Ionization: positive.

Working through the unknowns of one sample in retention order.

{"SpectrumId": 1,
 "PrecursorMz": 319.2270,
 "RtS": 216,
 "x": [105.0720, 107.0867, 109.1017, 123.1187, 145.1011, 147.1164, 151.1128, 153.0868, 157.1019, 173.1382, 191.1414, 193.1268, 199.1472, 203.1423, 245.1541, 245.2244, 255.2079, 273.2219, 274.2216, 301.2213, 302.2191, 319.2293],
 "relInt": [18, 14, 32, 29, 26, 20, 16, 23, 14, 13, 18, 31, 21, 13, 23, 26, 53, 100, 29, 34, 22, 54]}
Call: Neutral losses: CH2O2 to 273.2219. By mass alone: 147.1164 C11H15+, 145.1011 C11H13+, 109.1017 C8H13+.

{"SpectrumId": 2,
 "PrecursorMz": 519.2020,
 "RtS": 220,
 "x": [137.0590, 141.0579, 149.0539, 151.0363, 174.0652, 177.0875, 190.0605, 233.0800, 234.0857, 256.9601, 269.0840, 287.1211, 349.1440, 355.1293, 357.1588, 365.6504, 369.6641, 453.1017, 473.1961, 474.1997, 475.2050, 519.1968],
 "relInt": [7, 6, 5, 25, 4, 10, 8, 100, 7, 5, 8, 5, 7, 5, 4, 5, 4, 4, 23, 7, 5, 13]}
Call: Neutral losses: CH2O2 to 473.1961.

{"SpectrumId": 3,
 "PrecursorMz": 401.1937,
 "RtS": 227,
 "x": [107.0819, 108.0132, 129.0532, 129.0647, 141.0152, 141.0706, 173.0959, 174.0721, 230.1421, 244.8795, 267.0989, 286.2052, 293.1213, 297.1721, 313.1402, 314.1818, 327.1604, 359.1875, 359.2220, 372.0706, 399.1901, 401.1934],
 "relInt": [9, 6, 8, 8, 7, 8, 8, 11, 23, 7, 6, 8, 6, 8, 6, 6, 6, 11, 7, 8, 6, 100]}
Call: Best ion formula, uncertain: C21H30NaO6+.
